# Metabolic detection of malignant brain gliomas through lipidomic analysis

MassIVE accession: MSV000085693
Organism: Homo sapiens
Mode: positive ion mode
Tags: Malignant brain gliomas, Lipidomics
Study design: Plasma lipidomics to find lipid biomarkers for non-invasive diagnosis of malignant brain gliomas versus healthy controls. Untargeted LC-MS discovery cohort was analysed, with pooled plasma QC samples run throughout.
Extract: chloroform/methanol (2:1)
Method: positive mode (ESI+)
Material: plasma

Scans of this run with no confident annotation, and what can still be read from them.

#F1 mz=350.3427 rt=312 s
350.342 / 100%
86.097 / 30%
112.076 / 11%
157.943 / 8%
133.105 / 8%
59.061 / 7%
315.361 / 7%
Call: C23H44NO+; most likely C23H43NO as [M+H]+. No structure assigned. Likely class: Piperidines.
Fragment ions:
- 350.342 precursor
- 112.076 C6H10NO+
- 86.097 C5H12N+

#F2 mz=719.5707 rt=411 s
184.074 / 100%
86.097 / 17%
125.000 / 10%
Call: C39H80N2O7P+; most likely C39H79N2O7P as [M+H]+. No structure assigned.
Fragment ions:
- 184.074 C5H15NO4P+
- 125.000 C2H6O4P+
- 86.097 C5H12N+

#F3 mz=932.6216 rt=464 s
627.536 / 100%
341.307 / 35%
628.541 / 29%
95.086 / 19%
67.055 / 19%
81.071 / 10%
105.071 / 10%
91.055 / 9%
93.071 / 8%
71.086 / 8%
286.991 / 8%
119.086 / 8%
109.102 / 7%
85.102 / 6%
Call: Low-mass fragments fit 119.086 C9H11+, 109.102 C8H13+, 105.071 C8H9+, 95.086 C7H11+, 93.071 C7H9+, 91.055 C7H7+, 85.102 C6H13+, 81.071 C6H9+, 71.086 C5H11+.

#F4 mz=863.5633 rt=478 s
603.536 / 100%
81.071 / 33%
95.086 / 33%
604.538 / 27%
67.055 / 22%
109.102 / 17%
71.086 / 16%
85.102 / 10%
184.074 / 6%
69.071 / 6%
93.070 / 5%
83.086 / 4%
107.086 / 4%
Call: Ion formula C45H84O13P+; adduct and structure open. Likely class: Glycerophospholipids.
Fragment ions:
- 109.102 C8H13+
- 107.086 C8H11+
- 95.086 C7H11+
- 93.070 C7H9+
- 85.102 C6H13+
- 83.086 C6H11+
- 81.071 C6H9+
- 71.086 C5H11+
- 69.071 C5H9+
- 67.055 C5H7+

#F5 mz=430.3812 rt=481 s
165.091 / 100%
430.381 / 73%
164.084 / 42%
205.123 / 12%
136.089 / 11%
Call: Candidate ion formulas, none certain: C25H53NO2P+ 0.10.

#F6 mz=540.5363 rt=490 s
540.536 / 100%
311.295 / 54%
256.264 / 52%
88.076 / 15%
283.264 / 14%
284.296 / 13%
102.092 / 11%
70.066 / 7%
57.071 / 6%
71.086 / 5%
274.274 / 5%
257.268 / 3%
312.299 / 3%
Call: Ion formula C34H70NO3+; adduct and structure open.
Fragment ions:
- 540.536 precursor
- 284.296 C18H38NO+
- 283.264 C18H35O2+
- 256.264 C16H34NO+
- 102.092 C5H12NO+
- 88.076 C4H10NO+
- 71.086 C5H11+
- 70.066 C4H8N+
- 57.071 C4H9+

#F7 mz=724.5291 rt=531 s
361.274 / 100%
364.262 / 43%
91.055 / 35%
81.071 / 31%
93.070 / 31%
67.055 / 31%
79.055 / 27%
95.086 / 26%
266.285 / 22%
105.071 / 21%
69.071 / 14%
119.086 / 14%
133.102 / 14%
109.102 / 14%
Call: Ion formula C41H75NO7P+; adduct and structure open. Likely class: Glycerophospholipids.
Fragment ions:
- 364.262 C22H36O4+•
- 133.102 C10H13+
- 119.086 C9H11+
- 109.102 C8H13+
- 105.071 C8H9+
- 95.086 C7H11+
- 93.070 C7H9+
- 91.055 C7H7+
- 81.071 C6H9+
- 79.055 C6H7+
- 69.071 C5H9+
- 67.055 C5H7+

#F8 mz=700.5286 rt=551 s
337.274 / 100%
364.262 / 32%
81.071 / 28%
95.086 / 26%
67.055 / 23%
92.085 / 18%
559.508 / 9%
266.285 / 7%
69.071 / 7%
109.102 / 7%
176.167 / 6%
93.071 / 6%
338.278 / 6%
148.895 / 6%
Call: Ion formula C39H75NO7P+; adduct and structure open.

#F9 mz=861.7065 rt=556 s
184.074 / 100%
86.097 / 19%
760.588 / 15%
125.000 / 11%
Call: C48H98N2O8P+; most likely C48H94NO8P as [M+NH4]+. No structure assigned.
Fragment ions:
- 760.588 C42H83NO8P+ (loss of C6H15N)
- 184.074 C5H15NO4P+
- 125.000 C2H6O4P+
- 86.097 C5H12N+

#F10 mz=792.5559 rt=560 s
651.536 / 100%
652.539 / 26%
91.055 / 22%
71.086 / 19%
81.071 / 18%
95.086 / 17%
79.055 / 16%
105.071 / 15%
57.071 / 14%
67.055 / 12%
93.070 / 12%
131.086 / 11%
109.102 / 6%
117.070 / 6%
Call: Ion formula C45H79NO8P+; adduct and structure open.
Fragment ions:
- 131.086 C10H11+
- 117.070 C9H9+
- 109.102 C8H13+
- 105.071 C8H9+
- 95.086 C7H11+
- 93.070 C7H9+
- 91.055 C7H7+
- 81.071 C6H9+
- 79.055 C6H7+
- 71.086 C5H11+
- 67.055 C5H7+
- 57.071 C4H9+

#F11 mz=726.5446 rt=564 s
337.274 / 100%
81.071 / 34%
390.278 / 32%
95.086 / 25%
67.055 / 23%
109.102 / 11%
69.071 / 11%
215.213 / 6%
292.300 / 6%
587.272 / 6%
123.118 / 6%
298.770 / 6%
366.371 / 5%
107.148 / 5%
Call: Ion formula C41H77NO7P+; adduct and structure open. Likely class: Glycerophospholipids.
Fragment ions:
- 390.278 C20H41NO4P+
- 123.118 C9H15+
- 109.102 C8H13+
- 95.086 C7H11+
- 81.071 C6H9+
- 69.071 C5H9+
- 67.055 C5H7+

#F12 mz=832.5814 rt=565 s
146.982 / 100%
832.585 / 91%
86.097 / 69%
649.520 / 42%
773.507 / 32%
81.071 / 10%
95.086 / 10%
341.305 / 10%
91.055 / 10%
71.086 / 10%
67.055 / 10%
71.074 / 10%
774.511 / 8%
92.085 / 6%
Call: C46H84NNaO8P+; most likely C46H84NO8P as [M+Na]+. No structure assigned. Likely class: Glycerophospholipids.
Fragment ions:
- 832.585 precursor
- 146.982 C2H5NaO4P+
- 95.086 C7H11+
- 91.055 C7H7+
- 86.097 C5H12N+
- 81.071 C6H9+
- 71.086 C5H11+
- 67.055 C5H7+

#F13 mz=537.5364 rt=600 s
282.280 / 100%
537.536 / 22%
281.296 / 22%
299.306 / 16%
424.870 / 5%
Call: Ion formula C34H69N2O2+; adduct and structure open.

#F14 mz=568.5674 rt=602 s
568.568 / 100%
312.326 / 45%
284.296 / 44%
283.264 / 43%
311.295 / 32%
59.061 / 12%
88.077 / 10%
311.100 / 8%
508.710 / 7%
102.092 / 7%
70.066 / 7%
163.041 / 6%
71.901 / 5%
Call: Ion formula C36H74NO3+; adduct and structure open. Likely class: Fatty Acyls.
Fragment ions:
- 568.568 precursor
- 311.295 C20H39O2+
- 284.296 C18H38NO+
- 283.264 C18H35O2+

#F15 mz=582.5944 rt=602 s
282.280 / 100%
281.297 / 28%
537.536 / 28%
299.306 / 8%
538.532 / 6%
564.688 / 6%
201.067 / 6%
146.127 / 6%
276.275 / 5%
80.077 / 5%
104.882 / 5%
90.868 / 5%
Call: [M+NH4]+ of C36H72N2O2; a weak lead is N-[2-(hexadecanoylamino)ethyl]octadecanamide, CCCCCCCCCCCCCCCCCC(=O)NCCNC(=O)CCCCCCCCCCCCCCC or something close to it.
Fragment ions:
- 538.532 C33H68N3O2+ (loss of C3H8)
- 299.306 C18H39N2O+
- 282.280 C18H36NO+
- 281.297 C18H37N2+
Possible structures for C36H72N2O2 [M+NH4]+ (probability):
- N-[2-(hexadecanoylamino)ethyl]octadecanamide, CCCCCCCCCCCCCCCCCC(=O)NCCNC(=O)CCCCCCCCCCCCCCC, p=0.62
- something else, p=0.38

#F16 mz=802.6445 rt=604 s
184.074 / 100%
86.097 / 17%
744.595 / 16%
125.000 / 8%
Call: Tentatively the lipid SM 39:3;O3 (C44H85N2O7P, [M+NH4]+).
Fragment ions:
- 744.595 C42H83NO7P+ (loss of C2H6N2)
- 184.074 C5H15NO4P+
- 125.000 C2H6O4P+
- 86.097 C5H12N+

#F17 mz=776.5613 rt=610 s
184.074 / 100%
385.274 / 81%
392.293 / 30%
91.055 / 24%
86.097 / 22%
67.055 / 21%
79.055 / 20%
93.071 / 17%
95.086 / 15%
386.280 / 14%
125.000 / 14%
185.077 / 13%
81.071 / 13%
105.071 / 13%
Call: Ion formula probably C45H79NO7P+. Likely class: Glycerophospholipids.
Fragment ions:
- 392.293 C20H43NO4P+
- 385.274 C18H42O6P+
- 184.074 C5H15NO4P+
- 125.000 C2H6O4P+
- 105.071 C8H9+
- 95.086 C7H11+
- 93.071 C7H9+
- 91.055 C7H7+
- 86.097 C5H12N+
- 81.071 C6H9+
- 79.055 C6H7+
- 67.055 C5H7+

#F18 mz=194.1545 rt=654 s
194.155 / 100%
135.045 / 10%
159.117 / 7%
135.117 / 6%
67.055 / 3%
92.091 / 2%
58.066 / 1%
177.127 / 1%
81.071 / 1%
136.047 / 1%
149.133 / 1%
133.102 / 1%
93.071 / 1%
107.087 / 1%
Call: C12H20NO+; most likely C12H19NO as [M+H]+. No structure assigned.
Fragment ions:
- 194.155 precursor
- 177.127 C12H17O+ (loss of NH3)
- 159.117 C12H15+ (loss of H2O + NH3)
- 149.133 C11H17+ (loss of CH3NO)
- 135.117 C10H15+ (loss of C2H5NO)
- 133.102 C10H13+ (loss of C2H7NO)
- 107.087 C8H11+ (loss of C4H9NO)
- 93.071 C7H9+ (loss of C5H11NO)
- 81.071 C6H9+ (loss of C6H11NO)
- 67.055 C5H7+ (loss of C7H13NO)
- 58.066 C3H8N+ (loss of C9H12O)

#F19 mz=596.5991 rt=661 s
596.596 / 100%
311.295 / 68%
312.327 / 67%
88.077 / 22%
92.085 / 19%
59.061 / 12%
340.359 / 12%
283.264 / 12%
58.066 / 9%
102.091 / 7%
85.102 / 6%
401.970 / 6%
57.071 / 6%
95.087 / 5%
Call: Candidate ion formulas, none certain: C38H78NO3+ 0.86. Top candidate: [M+H]+ of C38H77NO3. If C38H78NO3+: main product ions: 340.359 C22H46NO+, 312.327 C20H42NO+, 311.295 C20H39O2+, 283.264 C18H35O2+, 102.091 C5H12NO+, 95.087 C7H11+, 88.077 C4H10NO+, 85.102 C6H13+, 58.066 C3H8N+, 57.071 C4H9+.

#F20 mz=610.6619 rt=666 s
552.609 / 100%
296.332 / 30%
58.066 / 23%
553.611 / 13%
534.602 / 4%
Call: Candidate ion formulas, none certain: C39H84N3O+ 0.20.

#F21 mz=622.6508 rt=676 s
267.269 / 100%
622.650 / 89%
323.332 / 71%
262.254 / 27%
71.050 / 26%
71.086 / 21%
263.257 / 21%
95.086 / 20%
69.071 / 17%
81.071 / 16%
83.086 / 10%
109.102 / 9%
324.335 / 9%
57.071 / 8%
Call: Low-mass fragments fit 109.102 C8H13+, 95.086 C7H11+, 83.086 C6H11+, 81.071 C6H9+, 71.086 C5H11+.

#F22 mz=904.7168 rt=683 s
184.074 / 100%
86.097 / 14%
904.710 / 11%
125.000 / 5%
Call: C54H99NO7P+; most likely C54H98NO7P as [M+H]+. No structure assigned.
Fragment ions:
- 904.710 precursor
- 184.074 C5H15NO4P+
- 125.000 C2H6O4P+
- 86.097 C5H12N+

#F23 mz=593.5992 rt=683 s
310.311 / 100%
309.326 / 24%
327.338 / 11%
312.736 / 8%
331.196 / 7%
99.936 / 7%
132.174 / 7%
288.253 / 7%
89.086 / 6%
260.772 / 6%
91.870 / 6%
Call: Ion formula probably C38H77N2O2+. This spectrum alone may not be enough to confirm it.
Fragment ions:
- 327.338 C20H43N2O+
- 310.311 C20H40NO+
Possible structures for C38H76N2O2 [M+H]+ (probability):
- CCCCCCCCCCCCCCCCCC(=O)NCCNC(=O)CCCCCCCCCCCCCCCCC, p=0.45
- N-(2-aminoethyl)-N-octadecanoyloctadecanamide, CCCCCCCCCCCCCCCCCC(=O)N(CCN)C(=O)CCCCCCCCCCCCCCCCC, p=0.03
- something else, p=0.52

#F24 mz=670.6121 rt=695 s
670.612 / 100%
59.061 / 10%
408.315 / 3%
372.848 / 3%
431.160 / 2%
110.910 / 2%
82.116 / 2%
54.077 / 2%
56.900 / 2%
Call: Ion formula C42H81NNaO3+; adduct and structure open. Another ion of the same compound would help confirm this.

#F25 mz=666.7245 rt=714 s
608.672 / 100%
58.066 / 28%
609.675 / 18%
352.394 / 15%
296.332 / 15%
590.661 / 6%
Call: Candidate ion formulas, none certain: C43H92N3O+ 0.12.

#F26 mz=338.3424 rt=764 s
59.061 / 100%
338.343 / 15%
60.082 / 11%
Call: Ion formula probably C22H44NO+. May be an in-source fragment. Much of the strong signal is not assigned to this ion.

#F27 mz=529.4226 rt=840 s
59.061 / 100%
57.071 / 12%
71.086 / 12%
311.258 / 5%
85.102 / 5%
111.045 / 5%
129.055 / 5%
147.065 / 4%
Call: Ion formula probably C29H57N2O6+. Another ion of the same compound would help confirm this.
Fragment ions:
- 147.065 C6H11O4+
- 129.055 C6H9O3+
- 111.045 C6H7O2+
- 85.102 C6H13+
- 71.086 C5H11+
- 59.061 C2H7N2+
- 57.071 C4H9+

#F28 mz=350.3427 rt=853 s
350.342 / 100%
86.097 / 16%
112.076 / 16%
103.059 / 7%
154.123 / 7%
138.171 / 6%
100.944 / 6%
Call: Tentatively the lipid FA 18:1 amide of piperidine (C23H43NO, [M+H]+).
Fragment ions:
- 350.342 precursor
- 154.123 C9H16NO+ (loss of C14H28)
- 112.076 C6H10NO+
- 86.097 C5H12N+

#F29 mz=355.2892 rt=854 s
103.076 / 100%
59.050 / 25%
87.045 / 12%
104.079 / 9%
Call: C17H40NO6+; most likely C17H36O6 as [M+NH4]+. No structure assigned. The selected precursor is its M+1 isotope peak.
